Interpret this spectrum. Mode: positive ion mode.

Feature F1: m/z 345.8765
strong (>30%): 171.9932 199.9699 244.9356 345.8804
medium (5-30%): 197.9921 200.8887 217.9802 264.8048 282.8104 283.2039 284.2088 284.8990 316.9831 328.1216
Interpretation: Reads as inorganic or metal-containing ion. Estimated probability 0.65. Observed at 1101 s.

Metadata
Source: Fungi
Mass spectrometer: amaZon X
Study design: Crude extracts of many fungal strains isolated from plant root endosphere were profiled by UPLC-ESI-MS/MS for chemotaxonomy. Each run is a different strain in pure culture.
Preparation in this study: Crude extracts of fungal strains in pure culture analysed by UPLC-ESI-MS/MS on an amaZon X ion trap.
Sample metadata: setting: root endosphere isolate; method: UPLC-ESI-MS/MS, amaZon X; material: crude extract of pure fungal culture
Dataset: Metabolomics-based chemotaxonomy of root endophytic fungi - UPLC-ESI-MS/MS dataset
Tags: Endophytes, Fungi
